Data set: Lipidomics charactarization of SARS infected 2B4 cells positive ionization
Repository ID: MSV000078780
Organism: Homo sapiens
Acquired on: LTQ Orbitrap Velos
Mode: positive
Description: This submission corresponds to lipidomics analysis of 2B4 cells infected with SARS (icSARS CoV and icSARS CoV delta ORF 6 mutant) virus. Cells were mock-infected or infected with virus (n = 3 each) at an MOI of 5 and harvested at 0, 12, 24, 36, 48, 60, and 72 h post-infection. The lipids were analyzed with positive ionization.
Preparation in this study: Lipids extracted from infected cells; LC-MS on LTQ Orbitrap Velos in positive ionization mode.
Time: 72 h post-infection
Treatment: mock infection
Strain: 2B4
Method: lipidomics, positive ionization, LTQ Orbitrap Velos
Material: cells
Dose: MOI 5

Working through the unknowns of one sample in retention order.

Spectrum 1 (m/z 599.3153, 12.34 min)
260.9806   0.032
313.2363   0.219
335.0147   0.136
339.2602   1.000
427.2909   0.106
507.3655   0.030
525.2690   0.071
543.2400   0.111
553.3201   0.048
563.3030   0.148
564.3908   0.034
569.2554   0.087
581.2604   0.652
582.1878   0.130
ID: The ion is C27H52O12P+. A better scan would help confirm this.

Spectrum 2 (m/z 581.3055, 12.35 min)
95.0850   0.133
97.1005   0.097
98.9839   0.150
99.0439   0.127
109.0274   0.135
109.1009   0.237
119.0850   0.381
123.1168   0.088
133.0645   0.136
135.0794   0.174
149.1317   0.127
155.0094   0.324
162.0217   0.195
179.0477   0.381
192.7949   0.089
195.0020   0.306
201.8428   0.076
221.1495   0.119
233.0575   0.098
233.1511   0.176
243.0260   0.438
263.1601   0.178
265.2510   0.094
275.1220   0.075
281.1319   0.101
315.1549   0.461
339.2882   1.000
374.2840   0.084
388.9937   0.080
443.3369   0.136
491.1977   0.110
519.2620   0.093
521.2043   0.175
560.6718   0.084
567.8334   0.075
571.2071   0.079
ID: Tentatively the lipid LPI 18:1 (C27H51O12P, [M+H-H2O]+). Confidence 0.59.
Peaks:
  95.0850: C7H11+
  97.1005: C7H13+
  98.9839: H4O4P+
  99.0439: C5H7O2+
  109.0274: C6H5O2+
  109.1009: C8H13+
  119.0850: C9H11+
  123.1168: C9H15+
  133.0645: C9H9O+
  135.0794: C9H11O+
  149.1317: C11H17+
  155.0094: C3H8O5P+
  179.0477: C13H7O+
  243.0260: C6H12O8P+
  265.2510: C18H33O+
  281.1319: C22H17+
  315.1549: C12H28O7P+
  339.2882: C21H39O3+

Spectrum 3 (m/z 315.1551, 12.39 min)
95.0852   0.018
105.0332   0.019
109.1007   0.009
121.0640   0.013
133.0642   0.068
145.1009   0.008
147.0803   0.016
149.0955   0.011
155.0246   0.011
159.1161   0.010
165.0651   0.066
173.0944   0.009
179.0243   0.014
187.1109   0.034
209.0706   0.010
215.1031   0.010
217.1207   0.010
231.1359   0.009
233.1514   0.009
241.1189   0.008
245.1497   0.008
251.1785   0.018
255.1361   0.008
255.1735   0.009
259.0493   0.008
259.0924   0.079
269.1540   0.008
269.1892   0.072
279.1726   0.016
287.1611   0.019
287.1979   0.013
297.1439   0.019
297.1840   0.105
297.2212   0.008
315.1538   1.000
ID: Best ion formula, uncertain: C17H24NaO4+. Another ion of the same compound would help confirm this.

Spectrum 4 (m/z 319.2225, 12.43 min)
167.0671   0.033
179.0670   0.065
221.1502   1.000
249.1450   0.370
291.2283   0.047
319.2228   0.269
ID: Likely formula C18H32O3 ([M+Na]+, ion C18H32NaO3+). A better scan would help confirm this. Confidence 0.77.
Peaks:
  179.0670: C8H12NaO3+
  221.1502: C12H22NaO2+ loss of C6H10O
  249.1450: C13H22NaO3+ loss of C5H10
  291.2283: C17H32NaO2+ loss of CO
  319.2228: C18H32NaO3+ (precursor)

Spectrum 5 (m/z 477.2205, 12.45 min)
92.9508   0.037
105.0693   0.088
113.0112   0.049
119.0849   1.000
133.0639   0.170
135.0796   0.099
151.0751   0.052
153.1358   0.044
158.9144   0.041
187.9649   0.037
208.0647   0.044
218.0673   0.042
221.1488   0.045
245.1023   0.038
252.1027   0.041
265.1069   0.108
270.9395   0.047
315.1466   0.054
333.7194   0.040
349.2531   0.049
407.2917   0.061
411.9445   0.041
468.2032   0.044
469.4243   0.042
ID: By mass alone: 151.0751 C9H11O2+, 135.0796 C9H11O+, 119.0849 C9H11+, 105.0693 C8H9+.

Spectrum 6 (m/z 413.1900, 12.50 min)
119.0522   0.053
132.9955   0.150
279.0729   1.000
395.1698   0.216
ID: Best ion formula, uncertain: C22H30NaO6+. A better scan would help confirm this. Much of the strong signal is not assigned to this ion.

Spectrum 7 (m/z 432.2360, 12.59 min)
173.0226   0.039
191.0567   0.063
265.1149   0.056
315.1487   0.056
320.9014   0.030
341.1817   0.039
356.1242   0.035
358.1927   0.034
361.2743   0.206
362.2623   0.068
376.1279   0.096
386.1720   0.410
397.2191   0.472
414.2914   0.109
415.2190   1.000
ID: The ion is C24H34NO6+. A better scan would help confirm this. Much of the strong signal is not assigned to this ion.

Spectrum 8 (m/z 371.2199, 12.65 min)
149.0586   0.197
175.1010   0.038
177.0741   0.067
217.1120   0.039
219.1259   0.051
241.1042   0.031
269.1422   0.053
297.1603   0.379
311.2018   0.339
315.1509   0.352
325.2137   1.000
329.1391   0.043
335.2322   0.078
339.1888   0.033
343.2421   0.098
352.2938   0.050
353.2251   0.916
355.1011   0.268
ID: Best ion formula, uncertain: C23H31O4+. Much of the strong signal is not assigned to this ion.

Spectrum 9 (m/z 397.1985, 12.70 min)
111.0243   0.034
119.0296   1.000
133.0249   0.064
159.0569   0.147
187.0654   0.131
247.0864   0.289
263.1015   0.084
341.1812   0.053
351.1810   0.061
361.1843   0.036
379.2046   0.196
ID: Best ion formula, uncertain: C24H29O5+. A better scan would help confirm this. Much of the strong signal is not assigned to this ion.

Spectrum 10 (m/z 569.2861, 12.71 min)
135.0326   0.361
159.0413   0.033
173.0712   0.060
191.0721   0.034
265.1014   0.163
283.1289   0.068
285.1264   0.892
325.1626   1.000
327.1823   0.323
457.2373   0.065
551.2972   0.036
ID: Tentatively CC(C)(c1ccc(O)cc1)c1ccc(OCC(O)COc2ccc(C(C)(C)c3ccc(OCC4CO4)cc3)cc2)cc1 or a related isomer (C36H40O6, [M+H]+). Likely class: Benzene and substituted derivatives. A better scan would help confirm this. Confidence 0.50.
Peaks:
  285.1264: C21H17O+
  325.1626: C17H25O6+
Structure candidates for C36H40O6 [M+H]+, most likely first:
  CC1(C)c2ccc(cc2)OCC(O)COc2ccc(cc2)C(C)(C)c2ccc(cc2)OCC(O)COc2ccc1cc2 0.22
  CC(C)(c1ccc(O)cc1)c1ccc(OCC(O)COc2ccc(C(C)(C)c3ccc(OCC4CO4)cc3)cc2)cc1 0.18
  not listed 0.60

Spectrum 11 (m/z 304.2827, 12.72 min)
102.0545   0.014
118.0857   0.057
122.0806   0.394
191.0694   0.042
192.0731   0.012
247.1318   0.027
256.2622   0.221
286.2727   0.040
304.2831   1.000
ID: Tentatively N,N-bis(2-hydroxyethyl)tridecan-1-amine oxide, CCCCCCCCCCCCC[N+]([O-])(CCO)CCO or a related isomer (C17H37NO3, [M+H]+). Likely class: Organonitrogen compounds. Confidence 0.51.
Peaks:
  118.0857: C5H12NO2+
  122.0806: C4H12NO3+
  256.2622: C16H34NO+ loss of CH4O2
  286.2727: C17H36NO2+ loss of H2O
  304.2831: C17H38NO3+ (precursor)
Structure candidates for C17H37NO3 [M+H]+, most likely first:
  N,N-bis(2-hydroxyethyl)tridecan-1-amine oxide, CCCCCCCCCCCCC[N+]([O-])(CCO)CCO 0.38
  not listed 0.62

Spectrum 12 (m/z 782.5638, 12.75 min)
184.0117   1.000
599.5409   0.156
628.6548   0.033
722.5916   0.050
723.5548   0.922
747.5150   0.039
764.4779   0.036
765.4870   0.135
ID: Likely the lipid PC 36:4 (C44H80NO8P, [M+H]+). A better scan would help confirm this. Confidence 0.85.
Peaks:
  599.5409: C43H69N+•
  723.5548: C42H78NO6P+•

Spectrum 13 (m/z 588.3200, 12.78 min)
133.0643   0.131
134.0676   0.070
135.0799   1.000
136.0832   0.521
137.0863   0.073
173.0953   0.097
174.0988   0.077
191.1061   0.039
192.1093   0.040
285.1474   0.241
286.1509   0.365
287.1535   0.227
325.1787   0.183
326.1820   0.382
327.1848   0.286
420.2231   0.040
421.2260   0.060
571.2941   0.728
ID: Losses from the precursor: NH3 to 571.2941. By mass alone: 135.0799 C9H11O+.

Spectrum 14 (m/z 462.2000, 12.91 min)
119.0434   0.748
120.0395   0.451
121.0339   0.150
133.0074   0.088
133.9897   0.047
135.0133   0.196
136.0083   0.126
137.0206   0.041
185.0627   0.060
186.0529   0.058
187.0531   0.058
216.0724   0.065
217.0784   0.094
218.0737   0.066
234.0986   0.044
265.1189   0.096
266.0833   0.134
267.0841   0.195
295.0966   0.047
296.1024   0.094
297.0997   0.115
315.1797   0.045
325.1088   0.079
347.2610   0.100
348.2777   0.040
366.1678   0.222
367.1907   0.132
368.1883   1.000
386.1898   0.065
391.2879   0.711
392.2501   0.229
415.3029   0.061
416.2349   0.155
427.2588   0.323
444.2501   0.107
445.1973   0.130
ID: Best ion formula, uncertain: C26H28N3O5+. Much of the strong signal is not assigned to this ion.

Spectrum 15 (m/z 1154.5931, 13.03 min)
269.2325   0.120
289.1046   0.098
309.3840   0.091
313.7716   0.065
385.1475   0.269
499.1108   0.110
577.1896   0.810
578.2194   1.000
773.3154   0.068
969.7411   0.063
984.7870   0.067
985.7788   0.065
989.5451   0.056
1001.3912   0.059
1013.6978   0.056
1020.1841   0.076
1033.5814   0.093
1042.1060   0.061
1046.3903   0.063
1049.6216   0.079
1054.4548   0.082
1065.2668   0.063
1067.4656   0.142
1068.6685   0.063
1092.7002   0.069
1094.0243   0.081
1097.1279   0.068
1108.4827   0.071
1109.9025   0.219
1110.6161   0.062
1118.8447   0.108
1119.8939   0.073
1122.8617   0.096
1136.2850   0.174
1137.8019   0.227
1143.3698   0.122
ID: Best ion formula, uncertain: C72H84NO12+. Another ion of the same compound would help confirm this. Much of the strong signal is not assigned to this ion.

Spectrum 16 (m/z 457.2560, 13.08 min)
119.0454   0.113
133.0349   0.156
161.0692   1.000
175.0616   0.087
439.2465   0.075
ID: Best ion formula, uncertain: C27H37O6+. A better scan would help confirm this. Much of the strong signal is not assigned to this ion.
